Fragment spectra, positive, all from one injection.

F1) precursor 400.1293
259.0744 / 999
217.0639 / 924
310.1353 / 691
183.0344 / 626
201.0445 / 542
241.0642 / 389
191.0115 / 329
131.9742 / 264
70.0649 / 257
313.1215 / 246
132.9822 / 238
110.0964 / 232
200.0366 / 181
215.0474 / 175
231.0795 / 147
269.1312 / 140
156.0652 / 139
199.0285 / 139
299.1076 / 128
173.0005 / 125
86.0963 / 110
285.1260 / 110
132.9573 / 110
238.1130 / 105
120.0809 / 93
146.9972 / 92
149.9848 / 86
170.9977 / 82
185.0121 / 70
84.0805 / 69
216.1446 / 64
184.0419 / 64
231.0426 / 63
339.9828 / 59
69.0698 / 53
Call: Low-mass fragments fit 156.0652 C7H10NO3+, 120.0809 C8H10N+, 110.0964 C7H12N+, 86.0963 C5H12N+, 84.0805 C5H10N+, 70.0649 C4H8N+, 69.0698 C5H9+. Commonly read as 70.0649 (proline immonium), though other structures fit. Elutes at 223 s.

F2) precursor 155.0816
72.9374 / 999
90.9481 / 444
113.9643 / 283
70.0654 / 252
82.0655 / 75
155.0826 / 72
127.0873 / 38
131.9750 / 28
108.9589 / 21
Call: Best ion formula, uncertain: C7H11N2O2+. Much of the strong signal is not assigned to this ion. Elutes at 224 s.

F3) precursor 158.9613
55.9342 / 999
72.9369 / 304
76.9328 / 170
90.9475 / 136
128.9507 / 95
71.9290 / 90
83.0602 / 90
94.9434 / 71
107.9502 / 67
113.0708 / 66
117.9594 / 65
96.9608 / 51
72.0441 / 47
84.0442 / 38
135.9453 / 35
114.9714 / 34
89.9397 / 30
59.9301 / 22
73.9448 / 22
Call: Likely inorganic or metal-containing ion. (p = 0.80). Elutes at 225 s.

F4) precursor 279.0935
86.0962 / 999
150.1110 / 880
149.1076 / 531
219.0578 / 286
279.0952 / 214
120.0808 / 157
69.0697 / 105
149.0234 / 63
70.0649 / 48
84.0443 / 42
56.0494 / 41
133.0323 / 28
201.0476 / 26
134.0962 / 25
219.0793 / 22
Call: Low-mass fragments fit 149.1076 C9H13N2+, 120.0808 C8H10N+, 86.0962 C5H12N+, 69.0697 C5H9+. Commonly read as 120.0808 (phenylalanine immonium), 86.0962 (leucine or isoleucine immonium), though other structures fit. Elutes at 226 s.

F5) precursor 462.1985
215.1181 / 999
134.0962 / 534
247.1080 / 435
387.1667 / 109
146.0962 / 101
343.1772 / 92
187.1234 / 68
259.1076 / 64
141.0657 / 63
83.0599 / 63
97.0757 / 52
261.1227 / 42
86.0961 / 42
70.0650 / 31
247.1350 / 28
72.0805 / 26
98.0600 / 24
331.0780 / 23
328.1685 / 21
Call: Tentative formulas, best first: C21H28N5O7+ 0.28. Losses from the precursor: C2H5NO2 to 387.1667. Low-mass fragments fit 146.0962 C10H12N+, 141.0657 C6H9N2O2+, 134.0962 C9H12N+, 97.0757 C5H9N2+, 83.0599 C4H7N2+. Elutes at 228 s.

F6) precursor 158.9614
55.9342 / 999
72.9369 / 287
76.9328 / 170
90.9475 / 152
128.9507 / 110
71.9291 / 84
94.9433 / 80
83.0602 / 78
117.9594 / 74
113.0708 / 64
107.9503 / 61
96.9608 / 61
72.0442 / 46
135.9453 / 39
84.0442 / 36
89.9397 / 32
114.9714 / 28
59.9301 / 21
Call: Likely inorganic or metal-containing ion. (p = 0.80). Elutes at 229 s.

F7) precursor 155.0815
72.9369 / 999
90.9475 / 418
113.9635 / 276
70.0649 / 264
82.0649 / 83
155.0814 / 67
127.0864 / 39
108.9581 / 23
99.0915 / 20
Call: Best ion formula, uncertain: C7H11N2O2+. Much of the strong signal is not assigned to this ion. Elutes at 236 s.

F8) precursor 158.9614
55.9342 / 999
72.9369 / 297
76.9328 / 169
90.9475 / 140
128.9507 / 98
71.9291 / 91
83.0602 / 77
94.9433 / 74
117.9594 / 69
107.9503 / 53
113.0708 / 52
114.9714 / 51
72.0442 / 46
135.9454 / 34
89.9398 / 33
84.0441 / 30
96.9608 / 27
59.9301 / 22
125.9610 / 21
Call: Likely inorganic or metal-containing ion. (p = 0.80). Elutes at 243 s.

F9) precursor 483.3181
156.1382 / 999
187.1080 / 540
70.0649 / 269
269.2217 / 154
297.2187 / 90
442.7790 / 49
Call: Ion C24H43N4O6+, likely [M+H]+ of C24H42N4O6; structure open. A better scan would help confirm this. (p = 0.71). Elutes at 243 s.
Annotated peaks: 70.0649 = C4H8N+ | 156.1382 = C9H18NO+ | 187.1080 = C8H15N2O3+ | 269.2217 = C15H29N2O2+

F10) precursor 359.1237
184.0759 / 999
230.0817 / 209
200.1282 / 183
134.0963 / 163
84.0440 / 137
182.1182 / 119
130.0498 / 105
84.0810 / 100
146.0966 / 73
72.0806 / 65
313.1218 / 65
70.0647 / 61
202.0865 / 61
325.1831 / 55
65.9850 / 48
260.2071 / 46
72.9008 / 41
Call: Losses from the precursor: C5H7NO3 to 230.0817. Low-mass fragments fit 146.0966 C10H12N+, 134.0963 C9H12N+, 130.0498 C5H8NO3+, 84.0810 C5H10N+, 84.0440 C4H6NO+, 72.0806 C4H10N+, 70.0647 C4H8N+. Elutes at 245 s.

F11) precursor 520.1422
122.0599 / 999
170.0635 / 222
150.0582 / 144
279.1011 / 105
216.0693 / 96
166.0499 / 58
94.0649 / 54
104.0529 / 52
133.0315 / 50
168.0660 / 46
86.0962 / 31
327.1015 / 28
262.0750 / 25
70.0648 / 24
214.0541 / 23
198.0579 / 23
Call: Best ion formula, uncertain: C20H30N3O9S2+. (p = 0.51). Elutes at 249 s.
Annotated peaks: 94.0649 = C6H8N+ | 104.0529 = C4H10NS+ | 122.0599 = C7H8NO+ | 133.0315 = C5H9O2S+ | 150.0582 = C5H12NO2S+ | 166.0499 = C8H8NO3+ | 168.0660 = C8H10NO3+ | 170.0635 = C8H12NOS+ | 216.0693 = C9H14NO3S+

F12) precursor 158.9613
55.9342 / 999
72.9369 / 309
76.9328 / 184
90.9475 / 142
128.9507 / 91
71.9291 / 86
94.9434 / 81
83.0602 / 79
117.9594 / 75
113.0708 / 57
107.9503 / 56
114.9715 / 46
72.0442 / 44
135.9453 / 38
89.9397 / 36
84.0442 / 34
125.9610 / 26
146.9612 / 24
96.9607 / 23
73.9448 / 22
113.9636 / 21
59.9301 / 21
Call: Likely inorganic or metal-containing ion. (p = 0.80). Elutes at 250 s.

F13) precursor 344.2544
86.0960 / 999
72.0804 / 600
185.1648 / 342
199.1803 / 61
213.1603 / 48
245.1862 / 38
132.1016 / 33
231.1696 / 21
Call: [M+H]+ of C17H33N3O4; a weak lead is Val-Leu-Ile, CCC(C)C(NC(=O)C(CC(C)C)NC(=O)C(N)C(C)C)C(=O)O or something close to it. Likely class: Polypeptides. (p = 0.52). Elutes at 251 s.
Annotated peaks: 72.0804 = C4H10N+ | 86.0960 = C5H12N+ | 185.1648 = C10H21N2O+ | 199.1803 = C11H23N2O+ | 213.1603 = C11H21N2O2+
Chance of each structure for C17H33N3O4 [M+H]+: Val-Ile-Ile, CCC(C)C(NC(=O)C(NC(=O)C(N)C(C)C)C(C)CC)C(=O)O (6%) | Val-Ile-Leu, CCC(C)C(NC(=O)C(N)C(C)C)C(=O)NC(CC(C)C)C(=O)O (4%) | Val-Leu-Ile, CCC(C)C(NC(=O)C(CC(C)C)NC(=O)C(N)C(C)C)C(=O)O (3%) | other (87%)

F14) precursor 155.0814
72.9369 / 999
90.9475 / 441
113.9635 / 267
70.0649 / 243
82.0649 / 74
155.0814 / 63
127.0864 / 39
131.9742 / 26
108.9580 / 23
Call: Best ion formula, uncertain: C7H11N2O2+. Much of the strong signal is not assigned to this ion. Elutes at 253 s.

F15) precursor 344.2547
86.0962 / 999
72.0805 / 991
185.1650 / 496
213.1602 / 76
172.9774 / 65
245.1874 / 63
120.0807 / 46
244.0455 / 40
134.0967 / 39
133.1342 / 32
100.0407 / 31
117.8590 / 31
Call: [M+H]+ of C17H33N3O4; a weak lead is Val-Leu-Ile, CCC(C)C(NC(=O)C(CC(C)C)NC(=O)C(N)C(C)C)C(=O)O or something close to it. Likely class: Polypeptides. (p = 0.51). Elutes at 256 s.
Annotated peaks: 72.0805 = C4H10N+ | 86.0962 = C5H12N+ | 120.0807 = C8H10N+ | 185.1650 = C10H21N2O+ | 213.1602 = C11H21N2O2+
Chance of each structure for C17H33N3O4 [M+H]+: Val-Ile-Ile, CCC(C)C(NC(=O)C(NC(=O)C(N)C(C)C)C(C)CC)C(=O)O (6%) | Val-Ile-Leu, CCC(C)C(NC(=O)C(N)C(C)C)C(=O)NC(CC(C)C)C(=O)O (4%) | Val-Leu-Ile, CCC(C)C(NC(=O)C(CC(C)C)NC(=O)C(N)C(C)C)C(=O)O (3%) | other (87%)

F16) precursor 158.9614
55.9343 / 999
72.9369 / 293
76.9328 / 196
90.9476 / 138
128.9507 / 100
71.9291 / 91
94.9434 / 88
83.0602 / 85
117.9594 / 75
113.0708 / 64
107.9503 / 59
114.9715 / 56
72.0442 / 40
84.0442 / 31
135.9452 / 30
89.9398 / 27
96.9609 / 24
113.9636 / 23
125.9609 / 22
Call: Likely inorganic or metal-containing ion. (p = 0.80). Elutes at 256 s.

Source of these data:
Organism: Amycolatopsis japonicum
Mass spectrometer: Orbitrap ID-X
Preparation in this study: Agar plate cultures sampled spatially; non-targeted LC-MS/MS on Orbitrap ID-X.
Setting: agar plate
Genotype: EDDS gene deletion mutant
Project: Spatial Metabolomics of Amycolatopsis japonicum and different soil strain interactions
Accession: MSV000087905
